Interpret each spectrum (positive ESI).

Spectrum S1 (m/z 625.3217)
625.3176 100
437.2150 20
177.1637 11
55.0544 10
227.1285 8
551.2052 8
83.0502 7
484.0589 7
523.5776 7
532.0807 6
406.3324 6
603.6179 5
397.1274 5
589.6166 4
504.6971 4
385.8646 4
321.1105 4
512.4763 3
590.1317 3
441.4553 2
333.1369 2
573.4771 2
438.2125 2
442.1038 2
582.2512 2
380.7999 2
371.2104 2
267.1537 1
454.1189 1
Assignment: Small ions: 83.0502 C5H7O+, 55.0544 C4H7+. Formula: undetermined. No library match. Eluted at 572 s.

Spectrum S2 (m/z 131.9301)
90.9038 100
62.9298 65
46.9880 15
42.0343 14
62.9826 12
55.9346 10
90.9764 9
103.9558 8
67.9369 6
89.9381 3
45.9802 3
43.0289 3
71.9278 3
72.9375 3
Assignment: Likely inorganic or metal-containing ion. Confidence 0.80. Eluted at 578 s.

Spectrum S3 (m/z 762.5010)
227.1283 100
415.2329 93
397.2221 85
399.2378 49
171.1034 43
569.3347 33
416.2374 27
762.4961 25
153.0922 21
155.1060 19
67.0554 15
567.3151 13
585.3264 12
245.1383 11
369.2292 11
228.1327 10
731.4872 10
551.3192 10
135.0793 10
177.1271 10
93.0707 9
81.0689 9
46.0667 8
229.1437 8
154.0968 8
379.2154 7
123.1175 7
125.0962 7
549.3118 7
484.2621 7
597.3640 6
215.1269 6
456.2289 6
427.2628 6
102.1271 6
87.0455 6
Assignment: Small ions: 153.0922 C9H13O2+, 123.1175 C9H15+, 102.1271 C6H16N+, 93.0707 C7H9+, 67.0554 C5H7+. Formula: undetermined. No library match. Eluted at 496 s.

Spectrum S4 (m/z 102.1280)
58.0655 100 C3H8N+ (C3H8 lost)
102.1275 32 C6H16N+ precursor
74.0965 30 C4H12N+ (C2H4 lost)
46.0658 15 C2H8N+ (C4H8 lost)
60.0828 9
41.0396 8 C3H5+ (C3H11N lost)
72.0777 4
60.0445 2
Assignment: Tentatively Triethylamine, CCN(CC)CC (C6H15N, [M+H]+). Confidence 0.62. Eluted at 571 s.
Candidates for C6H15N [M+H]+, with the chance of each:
- Triethylamine, CCN(CC)CC (0.62)
- other (0.38)

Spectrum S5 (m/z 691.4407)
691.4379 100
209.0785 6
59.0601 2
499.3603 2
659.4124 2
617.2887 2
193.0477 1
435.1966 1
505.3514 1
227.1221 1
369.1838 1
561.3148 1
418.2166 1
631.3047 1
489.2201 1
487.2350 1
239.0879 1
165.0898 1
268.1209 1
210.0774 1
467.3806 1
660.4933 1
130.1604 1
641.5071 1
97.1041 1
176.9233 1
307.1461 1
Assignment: Neutral losses: CH4O to 659.4124. Small ions: 59.0601 C2H7N2+. Formula: undetermined. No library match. Eluted at 507 s.

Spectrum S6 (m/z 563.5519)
282.2812 100 C18H36NO+
97.1001 12
81.0710 12 C6H9+
125.1295 12
546.2915 12
163.1476 11 C12H19+
247.2379 10 C13H31N2O2+
167.1804 10 C12H23+
334.7051 10
519.3640 9
177.1610 9 C8H21N2O2+
265.2502 9
130.1599 9 C8H20N+
203.1737 9
230.1422 8
121.0989 8
113.0964 8 C7H13O+
433.2903 7
283.2825 7
212.2030 7
95.0508 7
111.1183 7
69.0704 7 C5H9+
100.0748 7
531.3605 6
64.9787 6
319.1958 6
228.1303 6
198.1856 6 C12H24NO+
59.0598 6 C2H7N2+
291.2259 6
183.0261 6
70.0643 5 C4H8N+
473.2670 5
289.1692 5
149.1333 5 C11H17+
Assignment: Tentative composition C36H71N2O2+. The call may need more than this one scan. Confidence 0.60. Eluted at 484 s.

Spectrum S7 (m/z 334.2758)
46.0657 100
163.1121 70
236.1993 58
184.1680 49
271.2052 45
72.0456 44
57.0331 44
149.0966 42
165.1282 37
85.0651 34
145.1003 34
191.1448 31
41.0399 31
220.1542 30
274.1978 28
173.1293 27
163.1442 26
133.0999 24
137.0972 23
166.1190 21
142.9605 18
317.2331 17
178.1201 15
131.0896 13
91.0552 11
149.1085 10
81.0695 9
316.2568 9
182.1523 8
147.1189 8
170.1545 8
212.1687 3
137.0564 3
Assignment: Ion formula C21H36NO2+; adduct and structure open. Eluted at 467 s.

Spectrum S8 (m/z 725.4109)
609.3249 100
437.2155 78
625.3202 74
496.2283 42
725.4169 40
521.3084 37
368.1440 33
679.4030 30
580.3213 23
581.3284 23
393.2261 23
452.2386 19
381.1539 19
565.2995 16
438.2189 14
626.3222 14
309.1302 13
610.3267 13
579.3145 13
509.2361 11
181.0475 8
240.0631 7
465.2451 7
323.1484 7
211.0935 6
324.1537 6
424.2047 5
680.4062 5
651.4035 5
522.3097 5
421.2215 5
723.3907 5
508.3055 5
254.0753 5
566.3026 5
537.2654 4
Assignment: Neutral losses: CH2O2 to 679.4030. Tentative formulas, best first: C33H61N2O15+ 0.17. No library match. Eluted at 475 s.

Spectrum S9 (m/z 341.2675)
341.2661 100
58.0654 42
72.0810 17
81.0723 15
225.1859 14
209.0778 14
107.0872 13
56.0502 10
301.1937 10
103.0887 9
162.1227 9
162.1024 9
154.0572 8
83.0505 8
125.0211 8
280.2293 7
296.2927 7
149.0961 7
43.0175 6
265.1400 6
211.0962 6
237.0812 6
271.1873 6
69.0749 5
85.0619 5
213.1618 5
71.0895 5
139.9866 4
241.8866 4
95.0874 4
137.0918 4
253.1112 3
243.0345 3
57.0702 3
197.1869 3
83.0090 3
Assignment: Small ions: 162.1024 C9H12N3+, 72.0810 C4H10N+, 58.0654 C3H8N+, 57.0702 C4H9+, 56.0502 C3H6N+, 43.0175 C2H3O+. Formula: undetermined. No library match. Eluted at 472 s.

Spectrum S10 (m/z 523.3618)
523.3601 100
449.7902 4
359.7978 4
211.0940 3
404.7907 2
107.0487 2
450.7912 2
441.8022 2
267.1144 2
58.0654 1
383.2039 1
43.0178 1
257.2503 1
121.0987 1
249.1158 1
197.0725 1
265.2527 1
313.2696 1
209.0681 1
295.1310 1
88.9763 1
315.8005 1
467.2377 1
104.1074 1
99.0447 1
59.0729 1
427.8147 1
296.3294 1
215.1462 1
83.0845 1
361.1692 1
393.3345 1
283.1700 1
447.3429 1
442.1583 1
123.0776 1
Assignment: Small ions: 104.1074 C5H14NO+, 99.0447 C5H7O2+, 58.0654 C3H8N+, 43.0178 C2H3O+. Possible markers: 104.1074 (choline). Formula: undetermined. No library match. Eluted at 501 s.

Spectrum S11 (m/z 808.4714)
227.1284 100 C12H19O4+
399.2375 61 C21H35O7+
415.2336 56 C21H35O8+
397.2232 43 C21H33O7+
569.3311 37 C30H49O10+
171.1017 32 C9H15O3+
155.1077 12 C9H15O2+
109.1022 11 C8H13+
125.0967 9 C8H13O+
808.4683 9 C39H70NO16+ precursor
99.0808 8 C6H11O+
228.1314 7
551.3188 6
570.3333 6
153.0908 6 C9H13O2+
97.1016 6 C7H13+
135.0790 6
487.2475 6
381.2285 6 C21H33O6+
533.3067 5
286.1403 5
585.3292 5 C30H49O11+
86.0958 5
603.3257 5 C26H51O15+
245.1390 5 C12H21O5+
587.3438 4 C30H51O11+
523.3252 4 C29H47O8+
107.0873 4
567.3162 4
184.0722 3
124.0893 3
552.3306 3
67.0544 3
369.2254 3
119.0837 3
604.3324 3
Assignment: Tentative composition C39H70NO16+. Confidence 0.69. Eluted at 477 s.

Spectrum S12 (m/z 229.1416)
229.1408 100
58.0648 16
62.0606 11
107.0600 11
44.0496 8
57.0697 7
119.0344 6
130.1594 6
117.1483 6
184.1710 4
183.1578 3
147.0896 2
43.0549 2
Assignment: Small ions: 107.0600 C6H7N2+, 62.0606 C2H8NO+, 58.0648 C3H8N+, 57.0697 C4H9+, 44.0496 C2H6N+, 43.0549 C3H7+. Tentative formulas, best first: C8H17N6O2+ 0.20. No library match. Eluted at 557 s.

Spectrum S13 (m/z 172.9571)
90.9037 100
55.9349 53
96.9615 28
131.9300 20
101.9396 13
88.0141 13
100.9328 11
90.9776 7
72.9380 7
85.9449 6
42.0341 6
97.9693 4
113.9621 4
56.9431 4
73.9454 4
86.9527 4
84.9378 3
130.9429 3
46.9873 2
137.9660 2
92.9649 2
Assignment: Likely inorganic or metal-containing ion. Confidence 0.80. Eluted at 577 s.

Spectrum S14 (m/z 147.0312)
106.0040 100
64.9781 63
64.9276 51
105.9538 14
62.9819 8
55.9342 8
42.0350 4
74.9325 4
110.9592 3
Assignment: Likely inorganic or metal-containing ion. Confidence 0.80. Eluted at 579 s.

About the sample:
Method: positive ESI, C18, iterative data-dependent MS/MS, collision energy 20 eV
Run type: pooled QC
Dataset: Apple Fruit Methanolic Extraction of Metabolites - Data Dependent LC-MSMS
Keywords: apple, methanol, fruit, food, metabolomics
Repository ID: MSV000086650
